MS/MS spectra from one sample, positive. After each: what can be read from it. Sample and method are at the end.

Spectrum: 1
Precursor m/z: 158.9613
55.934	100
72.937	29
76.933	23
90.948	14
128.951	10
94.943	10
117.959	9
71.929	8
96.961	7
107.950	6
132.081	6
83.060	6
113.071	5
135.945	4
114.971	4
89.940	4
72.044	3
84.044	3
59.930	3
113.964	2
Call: Likely inorganic or metal-containing ion. Eluted at 4.6 min.

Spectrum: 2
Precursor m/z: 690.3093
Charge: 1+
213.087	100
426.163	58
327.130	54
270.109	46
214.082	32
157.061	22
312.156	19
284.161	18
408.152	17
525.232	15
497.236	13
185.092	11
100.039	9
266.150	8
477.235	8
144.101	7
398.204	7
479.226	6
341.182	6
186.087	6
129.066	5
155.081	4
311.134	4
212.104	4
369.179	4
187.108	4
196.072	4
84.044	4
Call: Small ions: 157.061 C6H9N2O3+, 144.101 C7H14NO2+, 129.066 C5H9N2O2+, 100.039 C4H6NO2+. No formula scored well. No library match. Eluted at 4.6 min.

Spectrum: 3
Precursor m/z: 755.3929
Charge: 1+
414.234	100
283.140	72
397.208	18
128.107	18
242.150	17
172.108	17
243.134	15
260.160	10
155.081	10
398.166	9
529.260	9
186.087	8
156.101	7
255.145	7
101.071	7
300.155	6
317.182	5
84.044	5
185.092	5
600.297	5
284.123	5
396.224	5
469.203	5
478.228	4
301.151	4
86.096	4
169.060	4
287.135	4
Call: Small ions: 172.108 C7H14N3O2+, 156.101 C8H14NO2+, 155.081 C7H11N2O2+, 128.107 C7H14NO+, 101.071 C4H9N2O+, 84.044 C4H6NO+. No formula scored well. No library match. Eluted at 4.8 min.

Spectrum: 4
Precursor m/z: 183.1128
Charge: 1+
183.113	100 <C9H15N2O2+ (precursor)>
109.076	59 <C6H9N2+ loss of C3H6O2>
111.055	55 <C5H7N2O+ loss of C4H8O>
113.964	42
72.937	22
110.060	16 <C6H8NO+ loss of C3H7NO>
56.942	9
90.947	8
57.033	8 <C3H5O+ loss of C6H10N2O>
100.957	7
96.081	7 <C6H10N+ loss of C3H5NO2>
59.930	7
114.091	7 <C6H12NO+ loss of C3H3NO>
165.102	6 <C9H13N2O+ loss of H2O>
118.967	6
112.063	5
94.028	4 <C5H4NO+ loss of C4H11NO>
131.974	4
82.065	4 <C5H8N+ loss of C4H7NO2>
74.060	3 <C3H8NO+ loss of C6H7NO>
70.065	3 <C4H8N+ loss of C5H7NO2>
120.081	3 <C8H10N+ loss of CH5NO2>
137.107	3 <C8H13N2+ loss of CH2O2>
124.076	3 <C7H10NO+ loss of C2H5NO>
92.049	2 <C6H6N+ loss of C3H9NO2>
83.060	2
166.086	2
84.045	2
Call: Ion formula probably C9H15N2O2+. Another ion of the same compound would help confirm this. Eluted at 4.4 min.

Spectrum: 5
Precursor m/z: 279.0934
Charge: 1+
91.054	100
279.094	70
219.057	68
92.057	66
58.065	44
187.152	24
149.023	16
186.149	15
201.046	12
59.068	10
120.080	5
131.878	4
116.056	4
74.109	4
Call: Ion formula C18H16OP+; adduct and structure open. Some main peaks are unassigned, so the spectrum may be mixed. Eluted at 4.5 min.

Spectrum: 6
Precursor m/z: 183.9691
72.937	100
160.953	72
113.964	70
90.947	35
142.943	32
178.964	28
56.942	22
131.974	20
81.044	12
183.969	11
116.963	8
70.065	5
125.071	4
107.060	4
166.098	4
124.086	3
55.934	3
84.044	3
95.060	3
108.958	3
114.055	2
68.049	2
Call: Likely inorganic or metal-containing ion. Eluted at 4.3 min.

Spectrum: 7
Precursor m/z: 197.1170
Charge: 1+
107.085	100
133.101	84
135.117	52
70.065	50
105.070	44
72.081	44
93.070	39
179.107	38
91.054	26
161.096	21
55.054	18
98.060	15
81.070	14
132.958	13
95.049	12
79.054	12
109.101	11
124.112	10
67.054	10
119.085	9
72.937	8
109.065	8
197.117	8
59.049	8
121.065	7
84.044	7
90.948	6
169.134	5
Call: Losses from the precursor: H2O to 179.107, 2 H2O to 161.096, CH2O2 + H2O to 133.101. Small ions: 135.117 C10H15+, 133.101 C10H13+, 124.112 C8H14N+, 121.065 C8H9O+, 119.085 C9H11+, 109.101 C8H13+, 109.065 C7H9O+, 107.085 C8H11+, 105.070 C8H9+, 95.049 C6H7O+, 93.070 C7H9+, 91.054 C7H7+, 81.070 C6H9+, 79.054 C6H7+, 72.081 C4H10N+, 67.054 C5H7+, 59.049 C3H7O+, 55.054 C4H7+. No formula scored well. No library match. Eluted at 4.7 min.

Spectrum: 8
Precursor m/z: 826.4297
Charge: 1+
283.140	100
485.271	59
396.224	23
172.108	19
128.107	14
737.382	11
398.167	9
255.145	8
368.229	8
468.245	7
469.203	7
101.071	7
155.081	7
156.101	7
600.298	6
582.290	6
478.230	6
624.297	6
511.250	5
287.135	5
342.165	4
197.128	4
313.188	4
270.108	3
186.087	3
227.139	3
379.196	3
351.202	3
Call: Small ions: 172.108 C7H14N3O2+, 156.101 C8H14NO2+, 155.081 C7H11N2O2+, 128.107 C7H14NO+, 101.071 C4H9N2O+. No formula scored well. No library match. Eluted at 4.7 min.

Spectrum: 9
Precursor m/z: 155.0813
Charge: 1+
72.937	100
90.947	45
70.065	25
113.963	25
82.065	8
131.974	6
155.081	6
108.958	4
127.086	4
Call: Ion formula probably C7H11N2O2+. Some main peaks are unassigned, so the spectrum may be mixed. Eluted at 4.4 min.

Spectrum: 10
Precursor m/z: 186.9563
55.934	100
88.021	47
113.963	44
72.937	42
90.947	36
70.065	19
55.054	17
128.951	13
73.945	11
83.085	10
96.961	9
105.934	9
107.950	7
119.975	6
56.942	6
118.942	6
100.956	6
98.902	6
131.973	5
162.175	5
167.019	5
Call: Likely inorganic or metal-containing ion. Eluted at 4.8 min.

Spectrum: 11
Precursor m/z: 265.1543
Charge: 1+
183.113	100 <C9H15N2O2+ loss of C5H6O>
83.049	60 <C5H7O+ loss of C9H14N2O2>
96.080	17 <C6H10N+ loss of C8H11NO3>
55.054	8 <C4H7+>
265.153	3 <C14H21N2O3+ (precursor)>
122.071	3
149.082	2
165.102	2
95.085	2
88.075	2
Call: Ion formula probably C14H21N2O3+. Eluted at 4.5 min.
Ranked candidates for C14H20N2O3 [M+H]+: Bohemamine B, CC(C)=CC(=O)NC1=CC(=O)C2(C)CC(O)C(C)N12, p=0.15 | bohemamine C, CC(C)=CC(=O)NC1=CC(=O)C2(C)C(O)CC(C)N12, p=0.08 | something else, p=0.77

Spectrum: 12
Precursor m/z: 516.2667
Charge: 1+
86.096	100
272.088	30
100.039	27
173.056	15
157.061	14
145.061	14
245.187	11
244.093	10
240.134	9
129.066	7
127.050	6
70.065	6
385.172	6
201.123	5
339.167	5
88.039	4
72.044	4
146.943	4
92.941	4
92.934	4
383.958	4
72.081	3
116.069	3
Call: Small ions: 173.056 C6H9N2O4+, 157.061 C6H9N2O3+, 145.061 C5H9N2O3+, 129.066 C5H9N2O2+, 127.050 C5H7N2O2+, 100.039 C4H6NO2+, 86.096 C5H12N+, 70.065 C4H8N+. No formula scored well. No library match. Eluted at 4.7 min.

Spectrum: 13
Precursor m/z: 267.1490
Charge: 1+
196.099	100 <C13H12N2+•>
267.150	58 <C17H19N2O+ (precursor)>
123.079	22
209.107	21 <C14H13N2+ loss of C3H6O>
124.087	13
151.097	6
122.071	5
196.120	5
181.076	4 <C12H9N2+ loss of C5H10O>
81.044	4 <C4H5N2+ loss of C13H14O>
111.953	3
207.067	3
64.967	3
63.949	3
164.871	3
Call: Ion formula probably C17H19N2O+. Eluted at 4.7 min.

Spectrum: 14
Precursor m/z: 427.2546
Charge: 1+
70.065	100 <C4H8N+>
215.139	75 <C10H19N2O3+>
127.086	71 <C6H11N2O+>
155.081	35 <C7H11N2O2+>
272.161	33 <C12H22N3O4+ loss of C8H13NO2>
86.096	21 <C5H12N+>
128.107	12 <C7H14NO+>
72.080	8 <C4H10N+>
169.134	6 <C9H17N2O+>
226.155	6 <C11H20N3O2+>
195.112	6 <C10H15N2O2+>
156.102	6 <C8H14NO2+>
255.133	4 <C12H19N2O4+ loss of C8H16N2O2>
409.249	3
162.939	2
101.059	2
118.086	2
Call: C20H35N4O6+; most likely C20H34N4O6 as [M+H]+. No structure assigned. Eluted at 4.7 min.
Ranked candidates for C20H34N4O6 [M+H]+: CC(=O)NC(CC(C)C)C(=O)NCC(=O)N1CCCC1C(=O)NC(C(=O)O)C(C)C (in silico), p=0.12 | something else, p=0.88

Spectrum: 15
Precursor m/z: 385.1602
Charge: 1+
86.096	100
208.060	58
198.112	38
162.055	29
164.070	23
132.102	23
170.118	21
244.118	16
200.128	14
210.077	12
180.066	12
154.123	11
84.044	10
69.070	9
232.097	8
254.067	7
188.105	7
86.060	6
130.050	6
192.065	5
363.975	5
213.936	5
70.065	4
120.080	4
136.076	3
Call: Candidate ion formulas, none certain: C17H25N2O8+, score 0.63. Under C17H25N2O8+: fragments: 244.118 C11H18NO5+, 232.097 C13H14NO3+, 210.077 C10H12NO4+, 208.060 C10H10NO4+, 200.128 C10H18NO3+, 198.112 C10H16NO3+, 192.065 C10H10NO3+, 180.066 C9H10NO3+, 170.118 C9H16NO2+, 164.070 C9H10NO2+, 162.055 C9H8NO2+, 154.123 C9H16NO+, 132.102 C6H14NO2+, 130.050 C5H8NO3+, 86.096 C5H12N+, 86.060 C4H8NO+, 84.044 C4H6NO+, 70.065 C4H8N+, 69.070 C5H9+. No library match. Eluted at 4.5 min.

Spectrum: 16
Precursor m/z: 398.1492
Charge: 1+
266.107	100 <C11H16N5OS+ loss of C5H8O4>
182.049	74 <C6H8N5S+>
248.096	13 <C11H14N5S+ loss of C5H10O5>
398.149	6 <C16H24N5O5S+ (precursor)>
231.070	4
86.096	2
Call: [M+H]+ of C16H23N5O5S, probably 2-Methylthioribosyl-trans-zeatin, CSc1nc(NCC=C(C)CO)c2ncn(C3OC(CO)C(O)C3O)c2n1. Eluted at 4.7 min.
Ranked candidates for C16H23N5O5S [M+H]+: 2-Methylthioribosyl-trans-zeatin, CSc1nc(NCC=C(C)CO)c2ncn(C3OC(CO)C(O)C3O)c2n1, p=0.71 | something else, p=0.29

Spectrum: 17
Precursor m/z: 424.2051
311.124	100
212.055	90 <C9H10NO5+>
253.154	65 <C13H21N2O3+ loss of C5H10NNaO4>
424.209	46 <C18H31N3NaO7+ (precursor)>
194.043	32
265.117	13 <C13H17N2O4+ loss of C5H14NNaO3>
86.097	7 <C5H12N+>
70.065	7 <C4H8N+>
88.942	6
92.870	6
79.100	5
Call: C18H31N3NaO7+; most likely C18H31N3O7 as [M+Na]+. No structure assigned. Another ion of the same compound would help confirm this. Eluted at 4.4 min.

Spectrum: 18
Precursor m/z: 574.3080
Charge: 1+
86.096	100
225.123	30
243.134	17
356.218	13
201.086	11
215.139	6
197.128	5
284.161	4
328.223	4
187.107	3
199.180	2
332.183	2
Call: Small ions: 86.096 C5H12N+. No formula scored well. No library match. Eluted at 4.5 min.

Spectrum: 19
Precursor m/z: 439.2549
116.070	100 <C5H10NO2+>
72.080	52 <C4H10N+>
70.065	22 <C4H8N+>
86.096	7 <C5H12N+>
197.128	6 <C10H17N2O2+>
215.139	5 <C10H19N2O3+>
129.065	2
Call: C21H35N4O6+; most likely C21H34N4O6 as [M+H]+. No structure assigned. Eluted at 4.5 min.

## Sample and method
Species: Amycolatopsis japonicum
Acquired on: Orbitrap ID-X
Preparation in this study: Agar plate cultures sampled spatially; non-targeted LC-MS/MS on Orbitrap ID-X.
Run details: setting: agar plate
Study: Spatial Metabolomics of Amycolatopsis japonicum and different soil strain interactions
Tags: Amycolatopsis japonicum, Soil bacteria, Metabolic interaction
